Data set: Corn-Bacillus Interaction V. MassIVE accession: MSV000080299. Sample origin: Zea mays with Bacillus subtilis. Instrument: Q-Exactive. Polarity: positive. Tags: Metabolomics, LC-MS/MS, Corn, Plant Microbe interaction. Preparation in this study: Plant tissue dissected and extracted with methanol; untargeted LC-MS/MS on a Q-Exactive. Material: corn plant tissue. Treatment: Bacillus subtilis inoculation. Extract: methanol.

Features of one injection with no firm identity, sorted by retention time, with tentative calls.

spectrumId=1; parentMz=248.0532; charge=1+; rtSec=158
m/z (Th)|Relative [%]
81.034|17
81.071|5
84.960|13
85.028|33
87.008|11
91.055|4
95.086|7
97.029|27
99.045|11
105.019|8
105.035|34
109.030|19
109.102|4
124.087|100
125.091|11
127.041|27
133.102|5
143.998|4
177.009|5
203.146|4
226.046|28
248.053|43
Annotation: Composition C10H11NNaO5+; not identified further. Another ion of the same compound would help confirm this.

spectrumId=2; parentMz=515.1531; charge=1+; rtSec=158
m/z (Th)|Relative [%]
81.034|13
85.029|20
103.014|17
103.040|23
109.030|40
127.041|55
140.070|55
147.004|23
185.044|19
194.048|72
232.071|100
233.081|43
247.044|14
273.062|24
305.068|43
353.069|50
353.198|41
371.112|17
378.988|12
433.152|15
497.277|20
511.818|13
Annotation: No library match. Formula: undetermined. Fragments with one fitting formula: 103.040 C4H7O3+, 85.029 C4H5O2+, 81.034 C5H5O+.

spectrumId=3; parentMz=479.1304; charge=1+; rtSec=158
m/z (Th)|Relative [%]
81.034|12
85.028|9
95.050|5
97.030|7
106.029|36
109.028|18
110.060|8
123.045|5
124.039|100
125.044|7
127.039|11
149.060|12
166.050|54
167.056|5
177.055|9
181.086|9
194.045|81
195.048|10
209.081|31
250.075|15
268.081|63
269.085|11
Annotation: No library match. Tentative formulas, best first: C22H27N2O6S2+ (97% of fragment height). Fragments with one fitting formula: 127.039 C6H7O3+, 124.039 C6H6NO2+, 110.060 C6H8NO+, 109.028 C6H5O2+, 95.050 C6H7O+, 85.028 C4H5O2+, 81.034 C5H5O+.

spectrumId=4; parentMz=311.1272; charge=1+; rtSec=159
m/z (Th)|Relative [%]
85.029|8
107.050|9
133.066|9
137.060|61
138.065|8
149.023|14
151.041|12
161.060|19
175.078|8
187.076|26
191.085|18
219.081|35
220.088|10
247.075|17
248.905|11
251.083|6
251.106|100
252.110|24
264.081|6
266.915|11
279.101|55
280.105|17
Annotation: Tentative composition C19H19O4+. A better scan would help confirm this.
Assigned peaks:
279.101 C18H15O3+ (CH4O lost)
251.106 C17H15O2+ (C2H4O2 lost)
247.075 C17H11O2+ (C2H8O2 lost)
220.088 C16H12O+•
219.081 C16H11O+ (C3H8O3 lost)
191.085 C15H11+
187.076 C12H11O2+
161.060 C10H9O2+
149.023 C8H5O3+
137.060 C8H9O2+
85.029 C4H5O2+

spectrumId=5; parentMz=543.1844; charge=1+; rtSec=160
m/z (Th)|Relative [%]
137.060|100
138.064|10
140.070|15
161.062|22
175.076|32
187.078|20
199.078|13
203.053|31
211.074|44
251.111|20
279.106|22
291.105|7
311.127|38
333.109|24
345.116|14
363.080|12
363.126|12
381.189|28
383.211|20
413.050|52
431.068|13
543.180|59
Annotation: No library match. Formula: undetermined.

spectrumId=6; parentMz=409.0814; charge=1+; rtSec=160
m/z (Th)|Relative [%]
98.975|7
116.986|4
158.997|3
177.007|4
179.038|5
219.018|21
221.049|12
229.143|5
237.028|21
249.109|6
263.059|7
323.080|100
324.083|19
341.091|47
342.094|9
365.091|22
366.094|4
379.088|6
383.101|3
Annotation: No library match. Tentative formulas, best first: C15H23O9P2+ (85% of fragment height). Losses from the precursor: CO2 to 365.091, C3H2O3 to 323.080.

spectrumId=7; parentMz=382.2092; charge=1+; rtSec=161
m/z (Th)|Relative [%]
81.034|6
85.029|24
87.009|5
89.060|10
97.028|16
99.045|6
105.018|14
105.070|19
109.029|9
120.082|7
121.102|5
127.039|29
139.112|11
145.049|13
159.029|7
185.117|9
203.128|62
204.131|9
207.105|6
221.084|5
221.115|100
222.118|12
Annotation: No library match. Formula: undetermined. Fragments with one fitting formula: 139.112 C9H15O+, 127.039 C6H7O3+, 109.029 C6H5O2+, 105.070 C8H9+, 105.018 C3H5O4+, 97.028 C5H5O2+, 89.060 C4H9O2+, 85.029 C4H5O2+, 81.034 C5H5O+.

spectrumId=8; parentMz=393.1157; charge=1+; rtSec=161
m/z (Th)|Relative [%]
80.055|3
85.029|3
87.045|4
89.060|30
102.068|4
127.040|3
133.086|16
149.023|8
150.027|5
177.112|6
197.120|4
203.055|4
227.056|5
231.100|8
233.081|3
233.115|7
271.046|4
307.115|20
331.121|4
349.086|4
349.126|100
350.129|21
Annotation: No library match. Tentative formulas, best first: C17H22NaO9+ (73% of fragment height). Losses from the precursor: CO2 to 349.126, C3H2O3 to 307.115. Fragments with one fitting formula: 133.086 C6H13O3+, 89.060 C4H9O2+.

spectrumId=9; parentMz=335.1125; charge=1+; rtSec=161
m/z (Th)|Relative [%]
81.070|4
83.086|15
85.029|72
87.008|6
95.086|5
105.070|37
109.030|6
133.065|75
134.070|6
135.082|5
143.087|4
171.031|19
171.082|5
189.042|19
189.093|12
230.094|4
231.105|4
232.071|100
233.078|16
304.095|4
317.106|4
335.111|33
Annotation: Tentative composition C17H19O7+. Another ion of the same compound would help confirm this.
Assigned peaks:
335.111 precursor
133.065 C9H9O+
105.070 C8H9+
95.086 C7H11+
87.008 C3H3O3+
85.029 C4H5O2+
83.086 C6H11+

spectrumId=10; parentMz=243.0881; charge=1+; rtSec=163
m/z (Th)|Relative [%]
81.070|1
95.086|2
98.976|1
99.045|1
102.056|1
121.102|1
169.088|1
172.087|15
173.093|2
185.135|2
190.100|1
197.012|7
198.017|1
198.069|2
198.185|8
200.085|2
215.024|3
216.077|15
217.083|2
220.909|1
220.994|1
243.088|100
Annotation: lumichrome, Cc1cc2nc3[nH]c(=O)[nH]c(=O)c3nc2cc1C or a close isomer (C12H10N4O2, [M+H]+).

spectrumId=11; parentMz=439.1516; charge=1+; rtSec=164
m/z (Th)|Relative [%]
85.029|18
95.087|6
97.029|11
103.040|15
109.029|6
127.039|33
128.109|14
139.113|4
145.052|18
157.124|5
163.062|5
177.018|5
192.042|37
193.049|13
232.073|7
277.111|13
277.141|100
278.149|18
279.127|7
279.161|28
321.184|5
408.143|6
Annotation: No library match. Formula: undetermined. Fragments with one fitting formula: 127.039 C6H7O3+, 109.029 C6H5O2+.

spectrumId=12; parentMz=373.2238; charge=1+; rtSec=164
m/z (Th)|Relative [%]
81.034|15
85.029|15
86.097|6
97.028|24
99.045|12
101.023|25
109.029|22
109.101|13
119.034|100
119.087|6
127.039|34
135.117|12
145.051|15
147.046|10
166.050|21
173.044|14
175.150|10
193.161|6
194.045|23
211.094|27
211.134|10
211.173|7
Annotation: Ion C19H33O7+, likely [M+H]+ of C19H32O7; structure open. A better scan would help confirm this.
Assigned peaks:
211.134 C12H19O3+
173.044 C7H9O5+
135.117 C10H15+
127.039 C6H7O3+
119.034 C4H7O4+
109.101 C8H13+
109.029 C6H5O2+
101.023 C4H5O3+
99.045 C5H7O2+
97.028 C5H5O2+
85.029 C4H5O2+
81.034 C5H5O+

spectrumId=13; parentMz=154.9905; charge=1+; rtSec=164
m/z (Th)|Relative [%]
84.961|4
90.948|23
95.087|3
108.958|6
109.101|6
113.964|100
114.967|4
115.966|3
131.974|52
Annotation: Reads as iron adduct ion (FeC4H7N2O+).

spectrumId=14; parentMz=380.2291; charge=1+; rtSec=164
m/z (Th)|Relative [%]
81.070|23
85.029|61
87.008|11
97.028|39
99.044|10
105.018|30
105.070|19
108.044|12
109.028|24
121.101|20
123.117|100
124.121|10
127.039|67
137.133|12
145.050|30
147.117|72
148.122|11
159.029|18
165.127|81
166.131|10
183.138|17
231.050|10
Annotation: Ion C17H34NO8+, likely [M+NH4]+ of C17H30O8; structure open. Likely class: Fatty Acyls. Another ion of the same compound would help confirm this.
Assigned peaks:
183.138 C11H19O2+
165.127 C11H17O+
159.029 C6H7O5+
147.117 C11H15+
145.050 C6H9O4+
137.133 C10H17+
127.039 C6H7O3+
123.117 C9H15+
121.101 C9H13+
109.028 C6H5O2+
105.070 C8H9+
105.018 C3H5O4+
99.044 C5H7O2+
97.028 C5H5O2+
87.008 C3H3O3+
85.029 C4H5O2+
81.070 C6H9+

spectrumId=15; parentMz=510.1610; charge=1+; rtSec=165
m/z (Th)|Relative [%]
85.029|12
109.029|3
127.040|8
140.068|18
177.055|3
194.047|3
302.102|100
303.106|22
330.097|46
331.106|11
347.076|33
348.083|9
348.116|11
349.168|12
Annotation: Ion C23H28NO12+, likely [M+H]+ of C23H27NO12; structure open.
Assigned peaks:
347.076 C17H15O8+
331.106 C17H17NO6+•
330.097 C17H16NO6+
302.102 C16H16NO5+
85.029 C4H5O2+

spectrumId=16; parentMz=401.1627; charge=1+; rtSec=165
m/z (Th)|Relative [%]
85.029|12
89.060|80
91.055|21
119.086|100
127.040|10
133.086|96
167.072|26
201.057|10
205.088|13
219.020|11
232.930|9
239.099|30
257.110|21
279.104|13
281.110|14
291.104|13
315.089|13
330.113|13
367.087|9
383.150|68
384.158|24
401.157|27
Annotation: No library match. Formula: undetermined. Fragments with one fitting formula: 133.086 C6H13O3+, 119.086 C9H11+, 91.055 C7H7+, 89.060 C4H9O2+.

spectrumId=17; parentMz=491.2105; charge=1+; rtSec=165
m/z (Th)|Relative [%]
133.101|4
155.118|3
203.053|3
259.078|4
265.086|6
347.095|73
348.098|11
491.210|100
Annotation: Tentatively Nonioside C, CCCCCCCC(=O)OC1OC(COC2OC(CO)C(O)C(O)C2O)C(O)C(O)C1O or a related isomer (C20H36O12, [M+Na]+). Likely class: Fatty Acyls.
Structure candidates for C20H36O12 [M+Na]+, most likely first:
Nonioside C, CCCCCCCC(=O)OC1OC(COC2OC(CO)C(O)C(O)C2O)C(O)C(O)C1O 0.53
CCCCCCCC(=O)OC1(C2(CO)OC(CO)C(O)C2O)OC(CO)C(O)C(O)C1O 0.04
CCCCCCCC(=O)OC1OC(CO)C(OC2OC(CO)C(O)C(O)C2O)C(O)C1O 0.03
something else 0.40
Assigned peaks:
491.210 precursor
347.095 C12H20NaO10+
265.086 C17H13O3+
259.078 C9H16NaO7+
133.101 C10H13+

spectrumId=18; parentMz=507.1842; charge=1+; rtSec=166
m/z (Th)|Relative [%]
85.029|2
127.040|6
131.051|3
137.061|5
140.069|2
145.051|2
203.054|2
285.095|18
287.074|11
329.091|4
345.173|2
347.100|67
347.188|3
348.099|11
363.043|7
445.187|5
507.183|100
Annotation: Composition C20H36KO12+; not identified further. Another ion of the same compound would help confirm this.

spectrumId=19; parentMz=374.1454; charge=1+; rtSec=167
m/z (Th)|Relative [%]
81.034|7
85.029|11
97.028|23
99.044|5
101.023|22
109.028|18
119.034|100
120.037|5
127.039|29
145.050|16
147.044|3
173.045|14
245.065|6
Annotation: Ion C16H24NO9+, likely [M+NH4]+ of C16H20O9; structure open.
Structure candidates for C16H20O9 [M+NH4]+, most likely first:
COC(=O)CC(=O)OCC1OC(Oc2ccccc2)C(O)C(O)C1O (in silico) 0.16
something else 0.84
Assigned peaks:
245.065 C10H13O7+
173.045 C7H9O5+
145.050 C6H9O4+
127.039 C6H7O3+
119.034 C4H7O4+
109.028 C6H5O2+
101.023 C4H5O3+
99.044 C5H7O2+
97.028 C5H5O2+
85.029 C4H5O2+
81.034 C5H5O+

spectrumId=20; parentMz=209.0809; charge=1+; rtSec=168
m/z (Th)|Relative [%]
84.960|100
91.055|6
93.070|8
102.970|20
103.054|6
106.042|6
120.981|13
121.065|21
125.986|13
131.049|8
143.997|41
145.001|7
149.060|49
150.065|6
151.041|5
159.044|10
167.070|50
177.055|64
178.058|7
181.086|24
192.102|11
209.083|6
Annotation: Composition C11H13O4+; not identified further.
Structure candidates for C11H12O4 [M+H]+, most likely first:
Sinapaldehyde, COc1cc(C=CC=O)cc(OC)c1O 0.08
Methyl ferulate, COC(=O)C=Cc1ccc(O)c(OC)c1 0.08
something else 0.84
Assigned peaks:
181.086 C10H13O3+ (CO lost)
177.055 C10H9O3+ (CH4O lost)
167.070 C9H11O3+ (C2H2O lost)
159.044 C10H7O2+ (CH6O2 lost)
149.060 C9H9O2+ (C2H4O2 lost)
131.049 C9H7O+ (C2H6O3 lost)
121.065 C8H9O+ (C3H4O3 lost)
103.054 C8H7+
93.070 C7H9+
91.055 C7H7+

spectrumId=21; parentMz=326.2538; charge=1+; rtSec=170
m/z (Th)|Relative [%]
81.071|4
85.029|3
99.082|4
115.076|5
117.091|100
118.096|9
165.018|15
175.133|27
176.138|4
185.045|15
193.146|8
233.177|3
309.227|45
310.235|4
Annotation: Tentatively PPG (5), CC(O)COC(C)COC(C)COC(C)COC(C)CO or a related isomer (C15H32O6, [M+NH4]+). Likely class: Organooxygen compounds.
Structure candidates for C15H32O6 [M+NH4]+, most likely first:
PPG (5), CC(O)COC(C)COC(C)COC(C)COC(C)CO 0.32
OCCCOCCCOCCCOCCCOCCCO 0.22
CC(O)COCC(C)OCC(C)OCC(C)OCC(C)O (in silico) 0.06
CC(O)COC(C)COCC(C)OCC(C)OCC(C)O 0.04
CC(O)COCC(C)OC(C)COCC(C)OC(C)CO 0.03
something else 0.33
Assigned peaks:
309.227 C15H33O6+ (NH3 lost)
175.133 C9H19O3+
117.091 C6H13O2+
115.076 C6H11O2+

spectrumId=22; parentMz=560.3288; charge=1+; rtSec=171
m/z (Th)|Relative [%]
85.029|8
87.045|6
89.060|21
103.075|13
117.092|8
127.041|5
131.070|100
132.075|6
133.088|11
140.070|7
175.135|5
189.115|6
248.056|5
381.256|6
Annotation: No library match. Formula: undetermined. Fragments with one fitting formula: 131.070 C6H11O3+, 103.075 C5H11O2+, 89.060 C4H9O2+, 87.045 C4H7O2+.
